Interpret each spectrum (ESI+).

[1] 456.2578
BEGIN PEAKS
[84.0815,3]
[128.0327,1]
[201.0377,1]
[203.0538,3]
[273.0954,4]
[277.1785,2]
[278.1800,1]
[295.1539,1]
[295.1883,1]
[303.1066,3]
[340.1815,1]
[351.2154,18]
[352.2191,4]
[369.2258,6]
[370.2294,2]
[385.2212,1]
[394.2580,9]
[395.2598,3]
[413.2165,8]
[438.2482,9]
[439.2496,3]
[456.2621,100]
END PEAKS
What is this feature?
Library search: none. Ranked ion formulas (unconfirmed): C21H39NNaO8+ 0.89. The first would be C21H39NO8 as [M+Na]+. Under C21H39NNaO8+: assigned ions: 438.2482 C21H37NNaO7+, 413.2165 C19H34NaO8+, 394.2580 C20H37NNaO5+, 385.2212 C18H34NaO7+, 369.2258 C18H34NaO6+, 351.2154 C18H32NaO5+, 303.1066 C11H20NaO8+, 277.1785 C15H26NaO3+, 273.0954 C10H18NaO7+, 203.0538 C6H12NaO6+, 128.0327 C3H7NNaO3+, 84.0815 C5H10N+. Neutral losses: H2O to 438.2482. Elutes at 10.4 min.

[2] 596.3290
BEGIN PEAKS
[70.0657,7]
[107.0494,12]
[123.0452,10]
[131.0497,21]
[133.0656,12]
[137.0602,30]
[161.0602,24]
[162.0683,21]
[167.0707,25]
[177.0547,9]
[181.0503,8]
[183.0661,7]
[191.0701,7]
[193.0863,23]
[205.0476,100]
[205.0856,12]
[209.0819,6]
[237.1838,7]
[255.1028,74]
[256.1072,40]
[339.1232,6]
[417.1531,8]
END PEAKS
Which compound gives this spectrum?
C27H50NO13+; most likely C27H46O13 as [M+NH4]+. No structure assigned. A better scan would help confirm this. Elutes at 10.4 min.
Annotated peaks: 255.1028: C16H15O3+ | 209.0819: C11H13O4+ | 193.0863: C11H13O3+ | 183.0661: C9H11O4+ | 181.0503: C9H9O4+ | 177.0547: C10H9O3+ | 167.0707: C9H11O3+ | 162.0683: C10H10O2+• | 161.0602: C10H9O2+ | 137.0602: C8H9O2+ | 133.0656: C9H9O+ | 131.0497: C9H7O+ | 123.0452: C7H7O2+ | 107.0494: C7H7O+

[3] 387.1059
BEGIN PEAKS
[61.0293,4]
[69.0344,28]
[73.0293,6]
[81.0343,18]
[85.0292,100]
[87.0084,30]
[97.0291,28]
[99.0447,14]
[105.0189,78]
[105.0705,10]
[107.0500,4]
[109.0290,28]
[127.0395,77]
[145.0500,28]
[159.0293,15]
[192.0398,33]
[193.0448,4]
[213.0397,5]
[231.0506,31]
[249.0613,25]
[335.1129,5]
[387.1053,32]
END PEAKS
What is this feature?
Best ion formula, uncertain: C18H20NaO8+. Elutes at 10.4 min.
Annotated peaks: 387.1053: C18H20NaO8+ precursor | 249.0613: C9H13O8+ | 231.0506: C9H11O7+ | 213.0397: C9H9O6+ | 192.0398: C8H9NaO4+• | 159.0293: C6H7O5+ | 145.0500: C6H9O4+ | 127.0395: C6H7O3+ | 109.0290: C6H5O2+ | 105.0705: C8H9+ | 105.0189: C3H5O4+ | 99.0447: C5H7O2+ | 97.0291: C5H5O2+ | 87.0084: C3H3O3+ | 85.0292: C4H5O2+ | 81.0343: C5H5O+ | 73.0293: C3H5O2+ | 69.0344: C4H5O+

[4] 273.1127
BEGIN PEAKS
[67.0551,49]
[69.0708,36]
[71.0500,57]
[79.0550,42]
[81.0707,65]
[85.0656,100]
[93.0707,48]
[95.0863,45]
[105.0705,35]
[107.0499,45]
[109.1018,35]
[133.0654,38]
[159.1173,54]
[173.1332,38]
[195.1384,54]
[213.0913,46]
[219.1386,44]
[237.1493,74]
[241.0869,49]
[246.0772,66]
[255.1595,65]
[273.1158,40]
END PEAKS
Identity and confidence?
C16H17O4+; most likely C16H16O4 as [M+H]+. No structure assigned. Elutes at 10.3 min.
Annotated peaks: 273.1158: C16H17O4+ precursor | 241.0869: C15H13O3+ (CH4O lost) | 213.0913: C14H13O2+ (C2H4O2 lost) | 173.1332: C13H17+ (C3O4 lost) | 159.1173: C12H15+ | 133.0654: C9H9O+ | 109.1018: C8H13+ | 107.0499: C7H7O+ | 105.0705: C8H9+ | 95.0863: C7H11+ | 93.0707: C7H9+ | 85.0656: C5H9O+ | 81.0707: C6H9+ | 79.0550: C6H7+ | 71.0500: C4H7O+ | 69.0708: C5H9+ | 67.0551: C5H7+

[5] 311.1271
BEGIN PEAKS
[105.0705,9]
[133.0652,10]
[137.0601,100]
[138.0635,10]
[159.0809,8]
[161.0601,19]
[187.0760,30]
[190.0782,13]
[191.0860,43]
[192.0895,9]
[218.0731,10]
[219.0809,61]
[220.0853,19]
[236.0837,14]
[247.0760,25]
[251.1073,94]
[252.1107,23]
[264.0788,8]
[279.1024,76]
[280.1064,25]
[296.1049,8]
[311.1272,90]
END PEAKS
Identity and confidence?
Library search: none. No formula scored well. Neutral losses: CH4O to 279.1024, C2H4O2 to 251.1073. Fragments with one fitting formula: 159.0809 C11H11O+, 133.0652 C9H9O+, 105.0705 C8H9+. Elutes at 10.3 min.

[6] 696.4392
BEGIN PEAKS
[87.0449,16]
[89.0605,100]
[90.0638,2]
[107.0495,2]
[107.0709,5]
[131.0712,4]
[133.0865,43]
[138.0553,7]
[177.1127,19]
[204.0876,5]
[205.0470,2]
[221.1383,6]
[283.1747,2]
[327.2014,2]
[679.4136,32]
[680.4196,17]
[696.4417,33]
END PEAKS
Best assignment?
Likely HO-PEG15-OH, OCCOCCOCCOCCOCCOCCOCCOCCOCCOCCOCCOCCOCCOCCOCCO (C30H62O16, [M+NH4]+). Class: Organooxygen compounds. Elutes at 10.4 min.
Ranked candidates for C30H62O16 [M+NH4]+: HO-PEG15-OH, OCCOCCOCCOCCOCCOCCOCCOCCOCCOCCOCCOCCOCCOCCOCCO 75% | something else 25%
Annotated peaks: 696.4417: C30H66NO16+ precursor | 679.4136: C30H63O16+ (NH3 lost) | 204.0876: C8H14NO5+ | 177.1127: C8H17O4+ (*CCOCCOCCOCCO) | 133.0865: C6H13O3+ (*CCOCCOCCO) | 107.0709: C4H11O3+ (*OCCOCCO) | 89.0605: C4H9O2+ (*CCOCCO) | 87.0449: C4H7O2+

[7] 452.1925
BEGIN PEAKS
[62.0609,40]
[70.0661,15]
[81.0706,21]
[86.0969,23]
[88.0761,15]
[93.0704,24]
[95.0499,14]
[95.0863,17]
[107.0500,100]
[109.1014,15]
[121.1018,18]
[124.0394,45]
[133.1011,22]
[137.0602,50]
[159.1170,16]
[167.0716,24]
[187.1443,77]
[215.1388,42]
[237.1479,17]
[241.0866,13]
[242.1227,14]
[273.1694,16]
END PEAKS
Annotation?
Best ion formula, uncertain: C22H30NO9+. A better scan would help confirm this. Elutes at 10.4 min.
Annotated peaks: 241.0866: C15H13O3+ | 167.0716: C9H11O3+ | 159.1170: C12H15+ | 137.0602: C8H9O2+ | 133.1011: C10H13+ | 121.1018: C9H13+ | 109.1014: C8H13+ | 107.0500: C7H7O+ | 95.0863: C7H11+ | 95.0499: C6H7O+ | 93.0704: C7H9+ | 81.0706: C6H9+

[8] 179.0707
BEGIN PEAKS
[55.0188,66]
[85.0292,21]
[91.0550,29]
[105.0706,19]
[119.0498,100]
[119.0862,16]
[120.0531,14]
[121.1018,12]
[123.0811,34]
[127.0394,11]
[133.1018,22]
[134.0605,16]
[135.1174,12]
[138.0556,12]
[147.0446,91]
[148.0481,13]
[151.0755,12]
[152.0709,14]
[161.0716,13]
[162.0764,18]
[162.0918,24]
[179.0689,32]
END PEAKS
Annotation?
C10H11O3+; most likely C10H10O3 as [M+H]+. No structure assigned. Elutes at 10.4 min.
Annotated peaks: 151.0755: C9H11O2+ (CO lost) | 147.0446: C9H7O2+ (CH4O lost) | 127.0394: C6H7O3+ (C4H4 lost) | 123.0811: C8H11O+ (C2O2 lost) | 119.0498: C8H7O+ (C2H4O2 lost) | 105.0706: C8H9+ (C2H2O3 lost) | 91.0550: C7H7+ (C3H4O3 lost) | 85.0292: C4H5O2+ (C6H6O lost) | 55.0188: C3H3O+

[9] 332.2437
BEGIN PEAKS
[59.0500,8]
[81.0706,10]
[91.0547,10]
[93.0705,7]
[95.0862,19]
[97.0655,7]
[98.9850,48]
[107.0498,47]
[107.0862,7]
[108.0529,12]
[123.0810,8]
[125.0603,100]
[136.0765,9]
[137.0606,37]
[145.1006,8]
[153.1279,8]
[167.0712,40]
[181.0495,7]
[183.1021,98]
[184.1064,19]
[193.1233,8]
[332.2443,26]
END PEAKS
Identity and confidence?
Best ion formula, uncertain: C17H34NO5+. The call may need more than this one scan. Elutes at 10.3 min.
Annotated peaks: 332.2443: C17H34NO5+ precursor | 167.0712: C9H11O3+ | 153.1279: C10H17O+ | 137.0606: C8H9O2+ | 125.0603: C7H9O2+ | 123.0810: C8H11O+ | 107.0862: C8H11+ | 107.0498: C7H7O+ | 97.0655: C6H9O+ | 95.0862: C7H11+ | 93.0705: C7H9+ | 91.0547: C7H7+ | 81.0706: C6H9+ | 59.0500: C3H7O+

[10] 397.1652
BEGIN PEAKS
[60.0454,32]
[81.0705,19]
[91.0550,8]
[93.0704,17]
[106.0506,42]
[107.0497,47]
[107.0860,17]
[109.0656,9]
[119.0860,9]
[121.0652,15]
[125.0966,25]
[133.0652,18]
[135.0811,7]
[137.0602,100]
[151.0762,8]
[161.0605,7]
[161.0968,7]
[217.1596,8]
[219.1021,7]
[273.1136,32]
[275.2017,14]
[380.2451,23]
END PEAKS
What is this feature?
C23H25O6+; most likely C23H24O6 as [M+H]+. No structure assigned. Elutes at 10.3 min.
Annotated peaks: 273.1136: C16H17O4+ | 219.1021: C13H15O3+ | 217.1596: C15H21O+ | 161.0968: C11H13O+ | 161.0605: C10H9O2+ | 151.0762: C9H11O2+ | 137.0602: C8H9O2+ | 135.0811: C9H11O+ | 133.0652: C9H9O+ | 125.0966: C8H13O+ | 121.0652: C8H9O+ | 119.0860: C9H11+ | 109.0656: C7H9O+ | 107.0860: C8H11+ | 107.0497: C7H7O+ | 93.0704: C7H9+ | 91.0550: C7H7+ | 81.0705: C6H9+

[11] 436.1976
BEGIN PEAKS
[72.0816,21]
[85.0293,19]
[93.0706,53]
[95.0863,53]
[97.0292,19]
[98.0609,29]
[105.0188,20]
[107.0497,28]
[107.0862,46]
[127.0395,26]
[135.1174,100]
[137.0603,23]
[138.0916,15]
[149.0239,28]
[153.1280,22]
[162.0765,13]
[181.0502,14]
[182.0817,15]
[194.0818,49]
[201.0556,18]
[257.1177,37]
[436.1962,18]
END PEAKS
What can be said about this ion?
The ion is C22H30NO8+. A better scan would help confirm this. Elutes at 10.4 min.
Annotated peaks: 436.1962: C22H30NO8+ precursor | 257.1177: C16H17O3+ | 201.0556: C12H9O3+ | 194.0818: C10H12NO3+ | 182.0817: C9H12NO3+ | 181.0502: C9H9O4+ | 162.0765: C6H12NO4+ | 153.1280: C10H17O+ | 149.0239: C8H5O3+ | 137.0603: C8H9O2+ | 135.1174: C10H15+ | 127.0395: C6H7O3+ | 107.0862: C8H11+ | 107.0497: C7H7O+ | 105.0188: C3H5O4+ | 97.0292: C5H5O2+ | 95.0863: C7H11+ | 93.0706: C7H9+ | 85.0293: C4H5O2+

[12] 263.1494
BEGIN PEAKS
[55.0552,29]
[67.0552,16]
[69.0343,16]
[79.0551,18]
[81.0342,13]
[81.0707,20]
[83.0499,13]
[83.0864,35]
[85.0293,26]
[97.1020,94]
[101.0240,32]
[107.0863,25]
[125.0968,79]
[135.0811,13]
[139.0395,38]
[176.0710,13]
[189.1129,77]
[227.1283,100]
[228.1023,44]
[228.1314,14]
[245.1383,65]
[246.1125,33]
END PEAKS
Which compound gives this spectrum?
Probably MG 9:1;O2, C12H22O6, as [M+H]+. Elutes at 10.3 min.
Annotated peaks: 227.1283: C12H19O4+ (2 H2O lost) | 189.1129: C9H17O4+ (C3H6O2 lost) | 139.0395: C7H7O3+ | 135.0811: C9H11O+ | 125.0968: C8H13O+ | 107.0863: C8H11+ | 101.0240: C4H5O3+ | 97.1020: C7H13+ | 85.0293: C4H5O2+ | 83.0864: C6H11+ | 83.0499: C5H7O+ | 81.0707: C6H9+ | 81.0342: C5H5O+ | 79.0551: C6H7+ | 69.0343: C4H5O+ | 67.0552: C5H7+ | 55.0552: C4H7+

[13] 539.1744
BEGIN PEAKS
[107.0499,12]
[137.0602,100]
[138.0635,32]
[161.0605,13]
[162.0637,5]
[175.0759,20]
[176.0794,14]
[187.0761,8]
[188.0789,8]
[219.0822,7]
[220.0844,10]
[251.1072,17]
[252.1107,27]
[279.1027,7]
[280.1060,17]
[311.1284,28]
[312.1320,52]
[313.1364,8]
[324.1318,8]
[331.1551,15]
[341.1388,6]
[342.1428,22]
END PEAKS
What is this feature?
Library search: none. No formula scored well. Fragments with one fitting formula: 107.0499 C7H7O+. Elutes at 10.3 min.

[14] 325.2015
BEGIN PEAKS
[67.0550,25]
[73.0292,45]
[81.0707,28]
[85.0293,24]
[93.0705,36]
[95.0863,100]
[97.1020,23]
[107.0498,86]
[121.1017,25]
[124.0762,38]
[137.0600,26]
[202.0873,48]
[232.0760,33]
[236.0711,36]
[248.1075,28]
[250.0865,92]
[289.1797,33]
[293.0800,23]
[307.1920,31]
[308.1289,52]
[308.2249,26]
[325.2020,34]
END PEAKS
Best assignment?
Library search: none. No formula scored well. Neutral losses: H2O to 307.1920. Fragments with one fitting formula: 124.0762 C7H10NO+, 121.1017 C9H13+, 107.0498 C7H7O+, 97.1020 C7H13+, 95.0863 C7H11+, 93.0705 C7H9+, 85.0293 C4H5O2+, 81.0707 C6H9+, 73.0292 C3H5O2+, 67.0550 C5H7+. Elutes at 10.3 min.

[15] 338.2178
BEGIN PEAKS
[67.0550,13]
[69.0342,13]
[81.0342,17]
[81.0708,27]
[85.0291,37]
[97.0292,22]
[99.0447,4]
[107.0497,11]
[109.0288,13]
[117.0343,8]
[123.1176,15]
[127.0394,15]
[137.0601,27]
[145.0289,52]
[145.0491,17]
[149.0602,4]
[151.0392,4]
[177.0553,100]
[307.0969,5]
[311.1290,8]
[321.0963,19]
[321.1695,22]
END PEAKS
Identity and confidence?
C15H32NO7+; most likely C15H28O7 as [M+NH4]+. No structure assigned. Elutes at 10.3 min.
Annotated peaks: 177.0553: C10H9O3+ | 145.0289: C9H5O2+ | 137.0601: C8H9O2+ | 127.0394: C6H7O3+ | 123.1176: C9H15+ | 117.0343: C8H5O+ | 109.0288: C6H5O2+ | 107.0497: C7H7O+ | 99.0447: C5H7O2+ | 97.0292: C5H5O2+ | 85.0291: C4H5O2+ | 81.0708: C6H9+ | 81.0342: C5H5O+ | 69.0342: C4H5O+ | 67.0550: C5H7+

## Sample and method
Organism: Cyrtopodium glutiniferum
Mass spectrometer: Q Exactive Plus
Preparation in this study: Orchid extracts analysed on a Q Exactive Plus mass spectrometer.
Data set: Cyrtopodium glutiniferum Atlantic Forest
